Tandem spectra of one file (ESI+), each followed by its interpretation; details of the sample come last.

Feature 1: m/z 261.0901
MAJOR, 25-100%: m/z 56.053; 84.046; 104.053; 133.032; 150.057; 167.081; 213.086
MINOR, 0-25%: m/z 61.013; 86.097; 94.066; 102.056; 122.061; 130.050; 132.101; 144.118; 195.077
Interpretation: The ion is C10H17N2O4S+. Confidence 1.00. RT 3.0 min.

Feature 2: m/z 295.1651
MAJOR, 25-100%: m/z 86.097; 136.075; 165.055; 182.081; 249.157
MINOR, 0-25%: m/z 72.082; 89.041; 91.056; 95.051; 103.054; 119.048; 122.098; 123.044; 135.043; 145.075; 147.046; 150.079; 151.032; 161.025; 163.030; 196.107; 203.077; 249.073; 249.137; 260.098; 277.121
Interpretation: [M+H]+ of C15H22N2O4; a weak lead is H-Leu-Tyr-OH, CC(C)CC(N)C(=O)NC(Cc1ccc(O)cc1)C(=O)O or something close to it. Confidence 0.54. RT 3.0 min.
Chance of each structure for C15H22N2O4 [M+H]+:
  54% H-Leu-Tyr-OH, CC(C)CC(N)C(=O)NC(Cc1ccc(O)cc1)C(=O)O
  9% Ile-Tyr, CCC(C)C(N)C(=O)NC(Cc1ccc(O)cc1)C(=O)O
  37% other

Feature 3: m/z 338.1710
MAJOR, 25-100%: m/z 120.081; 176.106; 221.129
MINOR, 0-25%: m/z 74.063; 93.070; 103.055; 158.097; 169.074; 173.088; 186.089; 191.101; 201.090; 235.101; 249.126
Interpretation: [M+H]+ of C16H23N3O5; a weak lead is Phe-Thr-Ala, CC(NC(=O)C(NC(=O)C(N)Cc1ccccc1)C(C)O)C(=O)O or something close to it. Confidence 0.52. RT 3.0 min.
Chance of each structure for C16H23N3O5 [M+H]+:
  36% Phe-Thr-Ala, CC(NC(=O)C(NC(=O)C(N)Cc1ccccc1)C(C)O)C(=O)O
  64% other

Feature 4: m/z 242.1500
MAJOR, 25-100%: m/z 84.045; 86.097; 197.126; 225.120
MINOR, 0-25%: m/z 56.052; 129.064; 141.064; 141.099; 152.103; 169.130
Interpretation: Best ion formula, uncertain: C11H20N3O3+. Another ion of the same compound would help confirm this. Confidence 0.65. RT 3.1 min.

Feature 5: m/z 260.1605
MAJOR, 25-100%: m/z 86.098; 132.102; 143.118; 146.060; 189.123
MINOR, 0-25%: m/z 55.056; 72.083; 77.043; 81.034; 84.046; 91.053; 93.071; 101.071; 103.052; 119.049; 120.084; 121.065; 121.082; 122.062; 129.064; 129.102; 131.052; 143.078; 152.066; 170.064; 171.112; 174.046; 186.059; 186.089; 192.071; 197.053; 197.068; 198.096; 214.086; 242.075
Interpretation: Likely formula C11H21N3O4 ([M+H]+, ion C11H22N3O4+). Confidence 1.00. RT 3.1 min.
Chance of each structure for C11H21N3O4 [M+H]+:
  19% Ala-Gly-Leu, CC(C)CC(NC(=O)CNC(=O)C(C)N)C(=O)O
  9% Ala-Gly-Ile, CCC(C)C(NC(=O)CNC(=O)C(C)N)C(=O)O
  72% other

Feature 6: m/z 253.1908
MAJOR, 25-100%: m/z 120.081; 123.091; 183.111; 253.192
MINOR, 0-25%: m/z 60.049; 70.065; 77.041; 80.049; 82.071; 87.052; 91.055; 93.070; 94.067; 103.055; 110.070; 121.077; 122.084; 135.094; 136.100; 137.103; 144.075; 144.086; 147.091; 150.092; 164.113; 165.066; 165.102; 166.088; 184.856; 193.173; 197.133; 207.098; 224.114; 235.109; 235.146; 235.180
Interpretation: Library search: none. No formula scored well. Fragments with one fitting formula: 120.081 C8H10N+, 93.070 C7H9+, 91.055 C7H7+, 70.065 C4H8N+. Commonly read as 120.081 (phenylalanine immonium), though other structures fit. RT 3.1 min.

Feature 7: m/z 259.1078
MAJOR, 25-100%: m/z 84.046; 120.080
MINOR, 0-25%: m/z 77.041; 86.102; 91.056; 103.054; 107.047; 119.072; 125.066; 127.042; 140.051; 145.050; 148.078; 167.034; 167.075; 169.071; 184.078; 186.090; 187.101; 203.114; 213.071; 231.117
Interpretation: Likely formula C14H14N2O3 ([M+H]+, ion C14H15N2O3+). RT 3.1 min.

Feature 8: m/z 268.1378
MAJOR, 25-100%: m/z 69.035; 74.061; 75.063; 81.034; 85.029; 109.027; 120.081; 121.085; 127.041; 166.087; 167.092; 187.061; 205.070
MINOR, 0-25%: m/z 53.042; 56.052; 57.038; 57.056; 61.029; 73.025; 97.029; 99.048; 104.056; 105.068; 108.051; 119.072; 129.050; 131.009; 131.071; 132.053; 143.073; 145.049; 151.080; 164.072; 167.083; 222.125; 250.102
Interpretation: Best ion formula, uncertain: C10H22NO7+. This scan alone may not settle the call. Confidence 0.85. RT 3.1 min.

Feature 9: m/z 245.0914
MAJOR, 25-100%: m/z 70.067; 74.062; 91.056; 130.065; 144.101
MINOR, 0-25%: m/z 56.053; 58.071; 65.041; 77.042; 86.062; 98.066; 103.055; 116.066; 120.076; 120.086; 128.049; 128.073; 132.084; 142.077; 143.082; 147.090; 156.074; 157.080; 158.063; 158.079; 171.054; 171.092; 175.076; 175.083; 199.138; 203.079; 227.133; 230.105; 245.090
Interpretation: Best ion formula, uncertain: C13H13N2O3+. This scan alone may not settle the call. Some main peaks are unassigned, so the spectrum may be mixed. RT 3.1 min.

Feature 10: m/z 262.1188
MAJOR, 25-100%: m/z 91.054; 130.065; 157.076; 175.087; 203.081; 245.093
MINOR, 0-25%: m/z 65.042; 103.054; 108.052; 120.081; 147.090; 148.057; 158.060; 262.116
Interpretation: Likely formula C13H15N3O3 ([M+H]+, ion C13H16N3O3+). This scan alone may not settle the call. Confidence 0.77. RT 3.1 min.
Chance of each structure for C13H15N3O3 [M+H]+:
  17% 2-[(2S,5S)-5-benzyl-3,6-dioxopiperazin-2-yl]acetamide, NC(=O)CC1NC(=O)C(Cc2ccccc2)NC1=O (in silico)
  83% other

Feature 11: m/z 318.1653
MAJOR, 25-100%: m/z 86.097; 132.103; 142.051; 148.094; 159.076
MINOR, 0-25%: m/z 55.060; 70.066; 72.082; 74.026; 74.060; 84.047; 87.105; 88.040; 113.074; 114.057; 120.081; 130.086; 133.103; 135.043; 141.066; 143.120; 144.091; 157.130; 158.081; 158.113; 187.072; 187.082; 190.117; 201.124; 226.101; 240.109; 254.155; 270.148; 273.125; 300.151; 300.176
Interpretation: Likely formula C13H23N3O6 ([M+H]+, ion C13H24N3O6+). Confidence 0.80. RT 3.1 min.
Chance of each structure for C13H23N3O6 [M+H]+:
  20% Ala-Asp-Leu, CC(C)CC(NC(=O)C(CC(=O)O)NC(=O)C(C)N)C(=O)O
  8% Asp-Ala-Ile, CCC(C)C(NC(=O)C(C)NC(=O)C(N)CC(=O)O)C(=O)O
  7% Gly-Glu-Leu, CC(C)CC(NC(=O)C(CCC(=O)O)NC(=O)CN)C(=O)O
  6% Gly-Glu-Ile, CCC(C)C(NC(=O)C(CCC(=O)O)NC(=O)CN)C(=O)O
  6% Ala-Asp-Ile, CCC(C)C(NC(=O)C(CC(=O)O)NC(=O)C(C)N)C(=O)O
  53% other

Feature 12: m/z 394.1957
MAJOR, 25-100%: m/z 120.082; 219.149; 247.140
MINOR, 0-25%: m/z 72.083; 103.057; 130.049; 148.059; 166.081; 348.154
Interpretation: Best ion formula, uncertain: C17H29N3NaO6+. Another ion of the same compound would help confirm this. RT 3.1 min.

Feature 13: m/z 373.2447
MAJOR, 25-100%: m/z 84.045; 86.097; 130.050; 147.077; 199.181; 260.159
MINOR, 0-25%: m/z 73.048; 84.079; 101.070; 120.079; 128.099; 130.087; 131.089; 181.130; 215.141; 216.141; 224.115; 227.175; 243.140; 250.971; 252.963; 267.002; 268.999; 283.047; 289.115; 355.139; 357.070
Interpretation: [M+H]+ of C17H32N4O5; a weak lead is Ile-Ile-Gln, CCC(C)C(N)C(=O)NC(C(=O)NC(CCC(N)=O)C(=O)O)C(C)CC or something close to it. Confidence 0.52. RT 3.2 min.
Chance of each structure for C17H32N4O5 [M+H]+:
  12% Leu-Leu-Gln, CC(C)CC(N)C(=O)NC(CC(C)C)C(=O)NC(CCC(N)=O)C(=O)O
  9% Ile-Ile-Gln, CCC(C)C(N)C(=O)NC(C(=O)NC(CCC(N)=O)C(=O)O)C(C)CC
  8% Leu-Ile-Gln, CCC(C)C(NC(=O)C(N)CC(C)C)C(=O)NC(CCC(N)=O)C(=O)O
  7% Ile-Leu-Gln, CCC(C)C(N)C(=O)NC(CC(C)C)C(=O)NC(CCC(N)=O)C(=O)O
  64% other

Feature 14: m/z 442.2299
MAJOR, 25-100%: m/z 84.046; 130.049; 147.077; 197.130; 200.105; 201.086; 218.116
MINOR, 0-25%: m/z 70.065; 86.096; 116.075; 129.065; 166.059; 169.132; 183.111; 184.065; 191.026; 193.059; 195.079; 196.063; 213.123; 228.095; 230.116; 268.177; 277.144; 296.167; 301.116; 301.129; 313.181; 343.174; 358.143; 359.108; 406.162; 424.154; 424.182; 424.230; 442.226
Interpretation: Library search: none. No formula scored well. Fragments with one fitting formula: 130.049 C5H8NO3+, 86.096 C5H12N+, 70.065 C4H8N+. Commonly read as 86.096 (leucine or isoleucine immonium), though other structures fit. RT 3.2 min.

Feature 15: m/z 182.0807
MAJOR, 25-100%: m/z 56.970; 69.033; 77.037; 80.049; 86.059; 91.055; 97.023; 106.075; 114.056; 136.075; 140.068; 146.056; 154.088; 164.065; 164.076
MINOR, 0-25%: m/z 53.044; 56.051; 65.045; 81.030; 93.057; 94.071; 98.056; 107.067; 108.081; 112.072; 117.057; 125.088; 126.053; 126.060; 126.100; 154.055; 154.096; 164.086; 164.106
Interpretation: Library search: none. No formula scored well. Mass differences fit CH2O2 to 136.075, C2H2O3 to 108.081. Fragments with one fitting formula: 114.056 C5H8NO2+, 108.081 C7H10N+, 91.055 C7H7+, 86.059 C4H8NO+, 80.049 C5H6N+. Commonly read as 91.055 (benzyl or tropylium), though other structures fit. RT 3.2 min.

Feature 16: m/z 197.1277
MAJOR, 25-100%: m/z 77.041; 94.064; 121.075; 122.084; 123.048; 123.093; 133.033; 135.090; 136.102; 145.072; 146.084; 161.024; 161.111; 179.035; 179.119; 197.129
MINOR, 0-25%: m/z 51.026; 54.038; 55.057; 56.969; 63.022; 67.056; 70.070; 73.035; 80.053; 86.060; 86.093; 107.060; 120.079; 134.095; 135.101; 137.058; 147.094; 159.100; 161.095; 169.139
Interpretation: Likely formula C10H16N2O2 ([M+H]+, ion C10H17N2O2+). Some main peaks are unassigned, so the spectrum may be mixed. RT 3.2 min.

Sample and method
Source given for the study: vinegar
Instrument: Agilent 5977B,  TripleTOF5600
Material: commercial vinegar
Dataset: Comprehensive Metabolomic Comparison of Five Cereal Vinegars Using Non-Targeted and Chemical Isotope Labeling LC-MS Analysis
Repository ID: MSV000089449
